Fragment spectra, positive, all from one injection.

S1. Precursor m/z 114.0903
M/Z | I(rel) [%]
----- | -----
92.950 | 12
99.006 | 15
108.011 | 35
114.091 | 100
Ion formula C6H12NO+; adduct and structure open. A better scan would help confirm this. RT 457 s.

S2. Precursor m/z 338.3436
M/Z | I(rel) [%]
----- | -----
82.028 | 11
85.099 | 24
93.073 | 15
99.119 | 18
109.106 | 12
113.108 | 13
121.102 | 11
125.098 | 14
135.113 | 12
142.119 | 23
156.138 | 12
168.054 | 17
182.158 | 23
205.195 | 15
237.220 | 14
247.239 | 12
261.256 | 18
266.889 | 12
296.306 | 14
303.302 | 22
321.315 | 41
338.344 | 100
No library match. Formula: undetermined. Neutral losses: NH3 to 321.315. By mass alone: 121.102 C9H13+, 82.028 C4H4NO+. RT 462 s.

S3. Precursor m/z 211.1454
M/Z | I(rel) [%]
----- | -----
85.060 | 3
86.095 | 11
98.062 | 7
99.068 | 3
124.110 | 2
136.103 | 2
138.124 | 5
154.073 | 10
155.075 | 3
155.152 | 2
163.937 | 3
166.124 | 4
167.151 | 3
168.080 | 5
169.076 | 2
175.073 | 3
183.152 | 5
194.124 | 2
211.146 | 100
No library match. Formula: undetermined. Neutral losses: CH3NO to 166.124. RT 408 s.

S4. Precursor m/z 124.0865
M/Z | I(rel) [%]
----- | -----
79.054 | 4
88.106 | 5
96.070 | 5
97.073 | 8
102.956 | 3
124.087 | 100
C6H10N3+; most likely C6H9N3 as [M+H]+. No structure assigned. RT 462 s.

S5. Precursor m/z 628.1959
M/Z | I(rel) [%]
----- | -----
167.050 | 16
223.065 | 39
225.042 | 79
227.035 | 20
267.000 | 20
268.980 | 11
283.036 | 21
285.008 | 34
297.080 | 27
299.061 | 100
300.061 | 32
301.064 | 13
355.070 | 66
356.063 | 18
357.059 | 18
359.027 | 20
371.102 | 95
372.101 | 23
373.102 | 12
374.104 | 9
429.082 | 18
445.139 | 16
Reads as siloxane background ion. A better scan would help confirm this. RT 442 s.

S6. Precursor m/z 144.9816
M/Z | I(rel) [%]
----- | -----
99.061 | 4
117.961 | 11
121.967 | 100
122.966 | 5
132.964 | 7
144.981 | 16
Reads as inorganic or metal-containing ion. A better scan would help confirm this. RT 443 s.

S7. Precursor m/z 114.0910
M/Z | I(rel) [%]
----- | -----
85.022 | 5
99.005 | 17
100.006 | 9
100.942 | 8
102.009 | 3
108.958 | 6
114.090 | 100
Best ion formula, uncertain: C6H12NO+. RT 454 s.

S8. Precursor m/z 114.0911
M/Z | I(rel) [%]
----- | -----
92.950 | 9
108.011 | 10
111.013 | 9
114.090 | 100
Ion formula C6H12NO+; adduct and structure open. Possibly formed in the source. RT 466 s.

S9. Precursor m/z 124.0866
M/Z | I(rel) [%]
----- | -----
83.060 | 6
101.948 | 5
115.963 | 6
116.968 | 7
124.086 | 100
Ion formula C6H10N3+; adduct and structure open. A better scan would help confirm this. RT 463 s.

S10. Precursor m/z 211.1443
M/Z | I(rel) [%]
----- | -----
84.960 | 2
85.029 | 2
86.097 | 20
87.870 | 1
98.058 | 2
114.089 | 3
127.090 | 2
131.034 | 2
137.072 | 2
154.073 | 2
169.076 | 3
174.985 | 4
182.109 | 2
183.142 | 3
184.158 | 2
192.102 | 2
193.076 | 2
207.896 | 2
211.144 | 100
C11H19N2O2+; most likely C11H18N2O2 as [M+H]+. No structure assigned. RT 414 s.

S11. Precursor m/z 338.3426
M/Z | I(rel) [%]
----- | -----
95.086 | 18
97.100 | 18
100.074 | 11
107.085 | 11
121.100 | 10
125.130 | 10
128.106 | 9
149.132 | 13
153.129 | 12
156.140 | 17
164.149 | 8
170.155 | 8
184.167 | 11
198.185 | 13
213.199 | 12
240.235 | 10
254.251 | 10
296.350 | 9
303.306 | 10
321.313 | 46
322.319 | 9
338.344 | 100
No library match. Ranked ion formulas (unconfirmed): C22H44NO+ (54% of fragment height). Top candidate: [M+H]+ of C22H43NO. Under C22H44NO+: peaks explained: 321.313 C22H41O+, 303.306 C22H39+, 198.185 C12H24NO+, 149.132 C11H17+, 128.106 C7H14NO+, 121.100 C9H13+, 107.085 C8H11+, 100.074 C5H10NO+, 97.100 C7H13+, 95.086 C7H11+. Neutral losses: H2O + NH3 to 303.306. RT 463 s.

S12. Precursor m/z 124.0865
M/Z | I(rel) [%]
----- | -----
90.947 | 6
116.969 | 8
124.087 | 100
Best ion formula, uncertain: C6H10N3+. A better scan would help confirm this. RT 461 s.

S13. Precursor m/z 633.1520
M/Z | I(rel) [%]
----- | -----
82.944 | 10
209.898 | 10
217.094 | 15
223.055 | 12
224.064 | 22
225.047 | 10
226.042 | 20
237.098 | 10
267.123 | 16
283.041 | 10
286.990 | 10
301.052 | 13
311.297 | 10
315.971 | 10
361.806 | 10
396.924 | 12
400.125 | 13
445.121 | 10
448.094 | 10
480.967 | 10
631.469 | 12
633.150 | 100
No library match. Ranked ion formulas (unconfirmed): C35H25N2O10+ (67% of fragment height). RT 443 s.

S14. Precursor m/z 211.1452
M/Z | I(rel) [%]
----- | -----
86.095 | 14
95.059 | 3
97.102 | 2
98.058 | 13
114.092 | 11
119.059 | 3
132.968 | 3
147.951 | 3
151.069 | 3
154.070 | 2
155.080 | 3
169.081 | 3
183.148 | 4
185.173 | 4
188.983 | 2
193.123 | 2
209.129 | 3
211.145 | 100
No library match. Formula: undetermined. By mass alone: 97.102 C7H13+. RT 417 s.

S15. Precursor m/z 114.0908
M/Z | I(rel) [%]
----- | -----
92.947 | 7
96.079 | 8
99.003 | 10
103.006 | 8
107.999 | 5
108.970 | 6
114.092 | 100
Best ion formula, uncertain: C6H12NO+. A better scan would help confirm this. RT 460 s.

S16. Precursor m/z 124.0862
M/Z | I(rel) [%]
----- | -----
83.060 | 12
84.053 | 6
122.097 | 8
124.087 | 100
Best ion formula, uncertain: C6H10N3+. RT 459 s.

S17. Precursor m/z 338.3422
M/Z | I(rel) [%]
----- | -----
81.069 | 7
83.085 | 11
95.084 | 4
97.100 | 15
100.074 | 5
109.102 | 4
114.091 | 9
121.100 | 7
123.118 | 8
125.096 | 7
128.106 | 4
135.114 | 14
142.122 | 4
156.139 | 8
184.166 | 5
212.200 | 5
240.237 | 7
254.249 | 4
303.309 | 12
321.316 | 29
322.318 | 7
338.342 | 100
C22H44NO+; most likely C22H43NO as [M+H]+. No structure assigned. RT 466 s.

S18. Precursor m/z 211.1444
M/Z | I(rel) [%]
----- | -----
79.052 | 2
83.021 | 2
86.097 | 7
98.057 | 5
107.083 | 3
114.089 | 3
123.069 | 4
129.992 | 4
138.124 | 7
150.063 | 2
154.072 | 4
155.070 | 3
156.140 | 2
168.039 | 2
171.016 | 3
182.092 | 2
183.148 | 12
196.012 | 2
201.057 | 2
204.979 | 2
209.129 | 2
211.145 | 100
[M+H]+ of C11H18N2O2; a weak lead is Cyclo(proline-leucine), CC(C)CC1NC(=O)C2CCCN2C1=O or something close to it. RT 415 s.

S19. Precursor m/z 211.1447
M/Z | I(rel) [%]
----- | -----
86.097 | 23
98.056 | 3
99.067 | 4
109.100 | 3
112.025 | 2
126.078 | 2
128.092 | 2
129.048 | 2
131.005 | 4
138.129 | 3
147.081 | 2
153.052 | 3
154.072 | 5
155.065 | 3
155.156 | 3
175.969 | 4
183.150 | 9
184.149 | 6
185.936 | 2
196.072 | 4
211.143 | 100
C11H19N2O2+; most likely C11H18N2O2 as [M+H]+. No structure assigned. RT 413 s.

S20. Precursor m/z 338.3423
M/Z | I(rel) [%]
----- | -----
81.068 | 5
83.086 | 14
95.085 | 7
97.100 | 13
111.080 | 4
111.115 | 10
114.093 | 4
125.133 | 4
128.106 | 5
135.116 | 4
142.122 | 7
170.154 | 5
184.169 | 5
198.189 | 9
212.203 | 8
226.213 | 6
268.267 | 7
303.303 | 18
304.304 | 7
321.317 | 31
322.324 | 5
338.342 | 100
Ion formula C22H44NO+; adduct and structure open. RT 465 s.
Annotated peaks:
  83.086: C6H11+
  95.085: C7H11+
  97.100: C7H13+
  111.080: C7H11O+
  111.115: C8H15+
  125.133: C9H17+
  128.106: C7H14NO+
  135.116: C10H15+
  142.122: C8H16NO+
  170.154: C10H20NO+
  184.169: C11H22NO+
  303.303: C22H39+ (loss of H2O + NH3)
  338.342: C22H44NO+ (precursor)

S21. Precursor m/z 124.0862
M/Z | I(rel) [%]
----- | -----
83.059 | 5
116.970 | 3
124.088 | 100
Ion formula C6H10N3+; adduct and structure open. A better scan would help confirm this. RT 461 s.

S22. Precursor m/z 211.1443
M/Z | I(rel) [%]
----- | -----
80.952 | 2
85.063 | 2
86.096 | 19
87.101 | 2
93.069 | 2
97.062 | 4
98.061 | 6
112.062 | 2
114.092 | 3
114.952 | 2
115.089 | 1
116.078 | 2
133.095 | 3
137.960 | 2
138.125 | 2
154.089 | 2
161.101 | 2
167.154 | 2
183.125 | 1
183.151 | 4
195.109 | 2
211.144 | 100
C11H19N2O2+; most likely C11H18N2O2 as [M+H]+. No structure assigned. RT 410 s.

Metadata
Acquired on: maXis
Method: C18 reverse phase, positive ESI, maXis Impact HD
Run type: blank
Project: HMP cultures full set
Keywords: bacteria, cultures, gut
Accession: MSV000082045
